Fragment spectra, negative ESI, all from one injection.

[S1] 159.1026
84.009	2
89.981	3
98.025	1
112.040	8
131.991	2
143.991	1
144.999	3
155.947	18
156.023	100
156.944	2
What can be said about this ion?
The ion is C8H15O3-. Much of the strong signal is not assigned to this ion.

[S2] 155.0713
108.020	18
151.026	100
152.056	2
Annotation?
Best ion formula, uncertain: C8H11O3-. Much of the strong signal is not assigned to this ion.

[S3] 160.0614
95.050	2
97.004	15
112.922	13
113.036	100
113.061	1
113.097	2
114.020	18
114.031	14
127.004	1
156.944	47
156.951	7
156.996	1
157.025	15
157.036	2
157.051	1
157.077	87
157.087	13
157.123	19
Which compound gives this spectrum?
Best ion formula, uncertain: C6H10NO4-. Much of the strong signal is not assigned to this ion.

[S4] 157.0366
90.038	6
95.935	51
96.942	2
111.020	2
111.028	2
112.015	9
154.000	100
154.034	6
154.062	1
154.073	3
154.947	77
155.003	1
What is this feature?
Best ion formula, uncertain: C4H5N4O3-. Much of the strong signal is not assigned to this ion.

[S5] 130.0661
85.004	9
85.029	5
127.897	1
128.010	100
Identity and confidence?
Best ion formula, uncertain: C9H8N-. Much of the strong signal is not assigned to this ion.

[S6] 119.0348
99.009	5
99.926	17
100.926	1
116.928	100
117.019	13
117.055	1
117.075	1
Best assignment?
Best ion formula, uncertain: C4H7O4-. This spectrum alone may not be enough to confirm it. Much of the strong signal is not assigned to this ion.
